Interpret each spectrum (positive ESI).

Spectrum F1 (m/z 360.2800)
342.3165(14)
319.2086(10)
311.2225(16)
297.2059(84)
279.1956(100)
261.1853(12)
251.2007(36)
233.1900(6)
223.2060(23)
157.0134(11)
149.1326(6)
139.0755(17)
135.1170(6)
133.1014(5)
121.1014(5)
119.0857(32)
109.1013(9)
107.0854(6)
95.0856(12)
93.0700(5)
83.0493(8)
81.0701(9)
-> By mass alone: 157.0134 C6H5O5+, 149.1326 C11H17+, 139.0755 C8H11O2+, 135.1170 C10H15+, 133.1014 C10H13+, 121.1014 C9H13+, 119.0857 C9H11+, 109.1013 C8H13+, 107.0854 C8H11+, 95.0856 C7H11+, 93.0700 C7H9+, 83.0493 C5H7O+, 81.0701 C6H9+. No formula scored well. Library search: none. Eluted at 639 s.

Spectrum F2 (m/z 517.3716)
517.3726(100) C26H54NaO8+ (precursor)
500.3691(5)
360.2104(4)
359.2072(3)
306.2503(5)
291.1951(4)
177.1127(3) C8H17O4+
166.0950(3)
165.0914(7) C10H13O2+
161.0966(3) C11H13O+
149.0967(3) C10H13O+
133.0861(11) C6H13O3+
123.0807(3) C8H11O+
121.0649(7) C8H9O+
119.0859(3) C9H11+
107.0857(3) C8H11+
105.0701(3) C8H9+
95.0858(3) C7H11+
93.0700(3) C7H9+
89.0598(16) C4H9O2+
85.1014(5) C6H13+
81.0702(4) C6H9+
-> [M+Na]+ of C26H54O8; a weak lead is Dodecylheptaglycol, CCCCCCCCCCCCOCCOCCOCCOCCOCCOCCOCCO or something close to it. Likely class: Organooxygen compounds. This ion alone may not settle the call. Confidence 0.50. Eluted at 653 s.

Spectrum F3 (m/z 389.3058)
357.2817(9)
267.1738(8)
265.1591(12)
227.1430(8)
209.1337(8) C16H17+
199.1118(8) C14H15O+
177.1282(36) C12H17O+
173.0962(100) C12H13O+
171.0800(20) C12H11O+
161.1332(10) C12H17+
149.1330(9) C11H17+
147.1162(7) C11H15+
137.0595(11) C8H9O2+
135.0805(35) C9H11O+
133.1014(10) C10H13+
123.1170(86) C9H15+
117.0548(81) C5H9O3+
109.1017(20) C8H13+
107.0855(8) C8H11+
105.0694(9) C8H9+
95.0857(13) C7H11+
81.0700(32) C6H9+
-> Best ion formula, uncertain: C25H41O3+. Confidence 0.81. Eluted at 710 s.

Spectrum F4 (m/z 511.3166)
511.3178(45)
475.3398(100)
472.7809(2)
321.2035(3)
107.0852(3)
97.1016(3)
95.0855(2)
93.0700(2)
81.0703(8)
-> Precursor loses HCl to 475.3398. By mass alone: 81.0703 C6H9+. No formula scored well. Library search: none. Eluted at 719 s.

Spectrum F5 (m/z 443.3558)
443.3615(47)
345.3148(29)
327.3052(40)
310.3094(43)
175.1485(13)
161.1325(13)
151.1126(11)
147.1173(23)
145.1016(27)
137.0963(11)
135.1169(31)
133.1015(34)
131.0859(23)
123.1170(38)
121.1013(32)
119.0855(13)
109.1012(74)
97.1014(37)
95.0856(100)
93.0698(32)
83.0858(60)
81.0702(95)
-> Tentative formulas, best first: C26H51O3S+ (score 0.64, explains 92%). Assuming C26H51O3S+: main product ions: 345.3148 C24H41O+, 327.3052 C24H39+, 175.1485 C13H19+, 161.1325 C12H17+, 151.1126 C10H15O+, 147.1173 C11H15+, 145.1016 C11H13+, 137.0963 C9H13O+, 135.1169 C10H15+, 133.1015 C10H13+, 131.0859 C10H11+, 123.1170 C9H15+, 121.1013 C9H13+, 119.0855 C9H11+, 109.1012 C8H13+, 97.1014 C7H13+, 95.0856 C7H11+, 93.0698 C7H9+, 83.0858 C6H11+, 81.0702 C6H9+. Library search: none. Eluted at 722 s.

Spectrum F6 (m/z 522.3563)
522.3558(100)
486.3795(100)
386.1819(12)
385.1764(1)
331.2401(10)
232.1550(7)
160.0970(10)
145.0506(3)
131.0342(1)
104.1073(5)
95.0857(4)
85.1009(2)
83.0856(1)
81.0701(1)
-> Precursor loses HCl to 486.3795. By mass alone: 160.0970 C7H14NO3+, 104.1073 C5H14NO+. No formula scored well. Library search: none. Eluted at 752 s.

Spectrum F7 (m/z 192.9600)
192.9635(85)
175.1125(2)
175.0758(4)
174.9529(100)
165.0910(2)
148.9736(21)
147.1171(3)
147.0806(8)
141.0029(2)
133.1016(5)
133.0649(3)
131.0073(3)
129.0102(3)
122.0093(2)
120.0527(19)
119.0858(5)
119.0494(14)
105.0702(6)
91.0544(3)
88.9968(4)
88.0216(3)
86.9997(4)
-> No formula scored well. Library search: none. Eluted at 847 s.

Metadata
Source given for the study: environmental samples
Acquired on: Q Exactive
Setting: coral reef, Moorea
Material: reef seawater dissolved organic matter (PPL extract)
Extract: solid-phase extraction (PPL)
Project: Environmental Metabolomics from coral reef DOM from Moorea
